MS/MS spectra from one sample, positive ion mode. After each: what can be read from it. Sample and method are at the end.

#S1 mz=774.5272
strong (>30%): 184.073 [C5H15NO4P+] 575.504 [C37H67O4+ (loss of C4H10NO6P)]
medium (5-30%): 185.074 576.510 739.420 772.576 774.529 [C41H77NO10P+ (precursor)]
weak (<5%): 185.092 239.237 [C16H31O+] 577.508
Interpretation: C41H77NO10P+; most likely C41H76NO10P as [M+H]+. No structure assigned. (p = 0.93). Observed at 563 s.
Structure candidates for C41H76NO10P [M+H]+, most likely first: CCCCCC=CCC=CCCCCCCCC(=O)OC(COC(=O)CCCCCCCCCCCCCCC)COP(=O)(O)OCCNCC(=O)O: 30% | CCCCCC=CCC=CCCCCCCCC(=O)OC(COC(=O)CCCCCCCCCCCCCCC)COP(=O)(O)OCC(N)C(=O)OC (in silico): 3% | something else: 67%

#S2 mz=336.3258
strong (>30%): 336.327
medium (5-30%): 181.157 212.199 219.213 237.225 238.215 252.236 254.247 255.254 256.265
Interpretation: Ion formula probably C22H42NO+. This scan alone may not settle the call. Observed at 519 s.

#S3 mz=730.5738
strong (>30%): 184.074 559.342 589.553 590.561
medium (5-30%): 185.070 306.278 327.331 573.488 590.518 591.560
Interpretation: Ion formula probably C41H81NO7P+. Observed at 527 s.

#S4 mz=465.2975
strong (>30%): 357.239 [C21H34NaO3+ (loss of C7H8O)] 465.297 [C28H42NaO4+ (precursor)]
medium (5-30%): 250.145 358.243
weak (<5%): 232.136 251.154 278.143 279.138 375.249 [C21H36NaO4+ (loss of C7H6)] 453.268
Interpretation: Ion formula probably C28H42NaO4+. (p = 0.57). Observed at 522 s.
Structure candidates for C28H42O4 [M+Na]+, most likely first: Chaxine E, CC(C)C(C)CCC(C)C1CCC2C(=CC(=O)OC3(C)CCC=CC3=O)C(=O)CCC21C: 29% | something else: 71%

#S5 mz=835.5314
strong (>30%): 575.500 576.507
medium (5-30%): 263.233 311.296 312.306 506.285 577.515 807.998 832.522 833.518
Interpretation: Ion formula probably C43H80O13P+. Observed at 535 s.

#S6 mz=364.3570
strong (>30%): 364.357 [C24H46NO+ (precursor)]
medium (5-30%): 191.181 247.242 [C18H31+ (loss of C6H15NO)] 265.251 [C18H33O+ (loss of C6H13N)] 282.279 [C18H36NO+ (loss of C6H10)] 283.281
weak (<5%): 177.163 [C13H21+ (loss of C11H25NO)] 240.232 [C15H30NO+ (loss of C9H16)] 240.269 [C16H34N+ (loss of C8H12O)] 248.247
Interpretation: A weak lead: FA 18:1 amide of cyclohexylamine, C24H45NO, [M+H]+. (p = 0.50). Observed at 553 s.

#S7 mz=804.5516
strong (>30%): 184.073 621.486 622.490 745.479 [C41H71NaO8P+ (loss of C3H9N)] 746.481
medium (5-30%): 599.499 [C37H68NaO4+] 600.513 623.503 717.441 804.544 [C44H80NNaO8P+ (precursor)]
Interpretation: A weak lead: PC 36:4, C44H80NO8P, [M+Na]+. (p = 0.50). Observed at 552 s.

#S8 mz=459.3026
strong (>30%): 235.051 [C12H12O3P+] 291.113 [C16H20O3P+ (loss of C12H24)] 347.178 [C20H28O3P+ (loss of C8H16)]
medium (5-30%): 185.133 [C14H17+] 211.961 292.116 348.180 364.353 366.359 451.266
Interpretation: Ion formula probably C28H44O3P+. Another ion of the same compound would help confirm this. (p = 0.62). Observed at 565 s.

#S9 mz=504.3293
strong (>30%): 236.128 [C13H18NO3+] 254.137 [C11H21NNaO4+] 332.187 444.308 [C25H43NNaO4+ (loss of C2H4O2)] 504.330 [C27H47NNaO6+ (precursor)]
medium (5-30%): 216.101 [C13H14NO2+] 218.112 305.172 [C16H26NaO4+ (loss of C11H21NO2)] 392.202 [C19H31NNaO6+ (loss of C8H16)] 445.311
Interpretation: Ion formula probably C27H47NNaO6+. (p = 0.61). Observed at 503 s.

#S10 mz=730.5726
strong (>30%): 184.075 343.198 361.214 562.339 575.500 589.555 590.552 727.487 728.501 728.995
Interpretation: Ion formula probably C41H81NO7P+. Observed at 562 s.

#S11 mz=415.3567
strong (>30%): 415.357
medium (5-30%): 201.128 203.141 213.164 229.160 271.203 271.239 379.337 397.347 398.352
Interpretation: Composition C28H47O2+; not identified further. Observed at 553 s.

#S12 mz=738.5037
strong (>30%): 309.278 [C20H37O2+] 575.506 [C37H67O4+ (loss of C2H7NNaO4P)] 597.478 598.489 599.503 601.520 695.462 [C37H69NaO8P+ (loss of C2H5N)]
medium (5-30%): 576.508 600.504 738.500 [C39H74NNaO8P+ (precursor)]
Interpretation: A weak lead: PE 34:2, C39H74NO8P, [M+Na]+. (p = 0.65). Observed at 508 s.

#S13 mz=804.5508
strong (>30%): 621.486 622.489 745.476 [C41H71NaO8P+ (loss of C3H9N)] 804.555 [C44H80NNaO8P+ (precursor)]
medium (5-30%): 465.239 599.506 600.512 623.497 746.485 [C41H72NaO8P+•] 747.472
Interpretation: Composition C44H80NNaO8P+; not identified further. (p = 0.99). Observed at 520 s.

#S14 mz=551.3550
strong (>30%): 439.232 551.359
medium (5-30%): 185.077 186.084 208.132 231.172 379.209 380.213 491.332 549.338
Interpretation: Losses from the precursor: C2H4O2 to 491.332. Formula candidates: C30H48N4NaO4+ (78% of fragment height). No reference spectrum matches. Observed at 533 s.

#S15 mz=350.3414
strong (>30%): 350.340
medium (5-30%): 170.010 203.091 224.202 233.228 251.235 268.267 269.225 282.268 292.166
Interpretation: Ion formula probably C23H44NO+. This scan alone may not settle the call. Observed at 537 s.

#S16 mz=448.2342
strong (>30%): 167.993 [C7H6NS2+]
medium (5-30%): 168.995 229.000 245.224 252.052 [C12H14NOS2+ (loss of C13H24O)] 272.082 333.806 351.248 389.179 446.250
Interpretation: C25H38NO2S2+; most likely C25H37NO2S2 as [M+H]+. No structure assigned. This scan alone may not settle the call. (p = 0.73). Observed at 542 s.
Structure candidates for C25H37NO2S2 [M+H]+, most likely first: CCCCCCC(O)CC=CCCCCCCCC(=O)Sc1nc2ccccc2s1 (in silico): 14% | something else: 86%

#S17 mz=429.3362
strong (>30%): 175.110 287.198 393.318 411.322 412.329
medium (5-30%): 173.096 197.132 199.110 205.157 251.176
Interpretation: Ion formula probably C28H45O3+. Observed at 535 s.

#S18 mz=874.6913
strong (>30%): 377.319 [C28H41+]
medium (5-30%): 378.323 393.317 [C28H41O+] 395.330 [C28H43O+] 451.320 [C30H43O3+]
weak (<5%): 187.113 191.106 396.332 411.324 429.337
Interpretation: Ion formula probably C56H92NO6+. (p = 0.53). Observed at 535 s.

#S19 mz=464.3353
strong (>30%): 191.107 [C12H15O2+] 232.133 [C14H18NO2+] 250.145 [C14H20NO3+] 352.220
medium (5-30%): 173.094 190.119 251.146 278.138 [C15H20NO4+ (loss of C12H26O)] 306.214 357.234
Interpretation: Ion formula probably C27H46NO5+. (p = 0.77). Observed at 524 s.

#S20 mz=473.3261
strong (>30%): 315.233 [C21H31O2+ (loss of C8H14O3)] 367.221
medium (5-30%): 173.095 [C12H13O+] 191.108 213.127 [C15H17O+] 218.157 219.220 245.160 309.279 [C20H37O2+ (loss of C9H8O3)] 316.239
Interpretation: Ion formula probably C29H45O5+. (p = 0.76). Observed at 522 s.

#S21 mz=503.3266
strong (>30%): 251.047 [C12H12O4P+] 377.188 [C21H30O4P+ (loss of C9H18)]
medium (5-30%): 191.139 226.225 269.064 321.129 433.248 [C25H38O4P+ (loss of C5H10)] 445.338
weak (<5%): 256.172 259.131
Interpretation: Ion formula probably C30H48O4P+. This scan alone may not settle the call. (p = 0.69). Observed at 566 s.
Structure candidates for C30H47O4P [M+H]+, most likely first: bis(4-nonylphenyl) hydrogen phosphate, CCCCCCCCCc1ccc(OP(=O)(O)Oc2ccc(CCCCCCCCC)cc2)cc1: 24% | 2-heptylundecyl diphenyl phosphate, CCCCCCCCCC(CCCCCCC)COP(=O)(Oc1ccccc1)Oc1ccccc1: 5% | dinonyl (2-phenylphenyl) phosphate, CCCCCCCCCOP(=O)(OCCCCCCCCC)Oc1ccccc1-c1ccccc1: 4% | bis(2-nonylphenyl) hydrogen phosphate, CCCCCCCCCc1ccccc1OP(=O)(O)Oc1ccccc1CCCCCCCCC: 4% | something else: 63%

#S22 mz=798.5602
strong (>30%): 184.073
medium (5-30%): 503.343 599.508 600.504 780.555 795.456 796.441
weak (<5%): 222.012 601.502 622.492 [C35H70NNaO4P+ (loss of C7H12O5)]
Interpretation: Ion formula probably C42H82NNaO9P+. Another ion of the same compound would help confirm this. (p = 0.79). Observed at 524 s.

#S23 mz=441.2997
strong (>30%): 315.232 [C21H31O2+ (loss of C7H10O2)]
medium (5-30%): 177.090 [C11H13O2+] 185.127 191.104 199.148 [C15H19+] 219.212 227.143 [C16H19O+] 231.139 245.154 [C16H21O2+ (loss of C12H20O2)] 316.235
Interpretation: C28H41O4+; most likely C28H40O4 as [M+H]+. No structure assigned. This scan alone may not settle the call. (p = 0.72). Observed at 513 s.
Structure candidates for C28H40O4 [M+H]+, most likely first: Jiangxienone, CC(C)C(C)C=CC(C)C1CCC2C(=CC(=O)OC3(C)CCC=CC3=O)C(=O)CCC21C: 15% | something else: 85%

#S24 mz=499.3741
strong (>30%): 236.127 [C13H18NO3+] 254.140 [C16H18N2O+•]
medium (5-30%): 190.127 208.131 209.116 209.133 [C16H17+] 216.105 255.134 [C12H19N2O4+] 311.199 343.204
Interpretation: C27H51N2O6+; most likely C27H47NO6 as [M+NH4]+. No structure assigned. Another ion of the same compound would help confirm this. (p = 0.89). Observed at 503 s.

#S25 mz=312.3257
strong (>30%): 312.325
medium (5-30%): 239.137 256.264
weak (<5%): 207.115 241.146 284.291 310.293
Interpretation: Ion formula probably C20H42NO+. Observed at 540 s.

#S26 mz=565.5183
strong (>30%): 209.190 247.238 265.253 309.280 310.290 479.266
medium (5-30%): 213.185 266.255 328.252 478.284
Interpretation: Ion formula probably C36H69O4+. Much of the strong signal is not assigned to this ion. Observed at 515 s.

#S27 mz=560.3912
strong (>30%): 448.266 [C23H39NNaO6+ (loss of C8H16)] 560.393 [C31H55NNaO6+ (precursor)]
medium (5-30%): 236.128 [C13H18NO3+] 336.142 [C15H23NNaO6+] 446.251 [C23H37NNaO6+ (loss of C8H18)] 449.268 500.372 558.376
weak (<5%): 337.152 501.374
Interpretation: C31H55NNaO6+; most likely C31H55NO6 as [M+Na]+. No structure assigned. This scan alone may not settle the call. (p = 0.75). Observed at 549 s.

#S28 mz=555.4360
strong (>30%): 236.128 [C13H18NO3+] 254.139 [C13H20NO4+]
medium (5-30%): 190.122 [C12H16NO+] 208.134 [C12H18NO2+] 218.119 237.133 252.125 386.233 391.285
weak (<5%): 209.121
Interpretation: Ion formula probably C31H59N2O6+. Another ion of the same compound would help confirm this. (p = 0.71). Observed at 555 s.

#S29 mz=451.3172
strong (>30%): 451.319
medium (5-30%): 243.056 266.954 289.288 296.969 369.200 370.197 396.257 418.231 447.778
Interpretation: Ion formula probably C28H44NaO3+. Another ion of the same compound would help confirm this. Observed at 538 s.

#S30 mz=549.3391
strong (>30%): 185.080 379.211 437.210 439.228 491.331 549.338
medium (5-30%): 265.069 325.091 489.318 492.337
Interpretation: Losses from the precursor: C2H4O2 to 489.318. No confident formula. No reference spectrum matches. Observed at 538 s.

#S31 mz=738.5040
strong (>30%): 482.310 575.501 594.438 597.480 599.505 601.519 654.453 695.460 [C37H69NaO8P+ (loss of C2H5N)] 696.468 736.459
Interpretation: Ion formula probably C39H74NNaO8P+. Likely class: Glycerophospholipids. (p = 0.57). Observed at 541 s.

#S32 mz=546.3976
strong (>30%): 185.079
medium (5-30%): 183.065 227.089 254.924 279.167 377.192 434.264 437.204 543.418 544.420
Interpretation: Ion formula probably C29H56NO8+. Another ion of the same compound would help confirm this. Observed at 540 s.

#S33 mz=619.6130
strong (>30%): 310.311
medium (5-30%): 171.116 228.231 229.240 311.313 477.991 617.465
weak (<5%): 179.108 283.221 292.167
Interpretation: Possibly a dimer of the ion at 310.311. Formula candidates: C40H79N2O2+ (31% of fragment height). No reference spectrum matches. Observed at 510 s.

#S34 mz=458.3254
strong (>30%): 315.232 [C21H31O2+ (loss of C7H13NO2)]
medium (5-30%): 191.107 [C12H15O2+] 192.112 199.152 219.212 220.220 227.141 231.136 245.155 316.236
Interpretation: Ion formula probably C28H44NO4+. Another ion of the same compound would help confirm this. (p = 0.81). Observed at 512 s.

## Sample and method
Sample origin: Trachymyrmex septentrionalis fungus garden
MS platform: maXis
This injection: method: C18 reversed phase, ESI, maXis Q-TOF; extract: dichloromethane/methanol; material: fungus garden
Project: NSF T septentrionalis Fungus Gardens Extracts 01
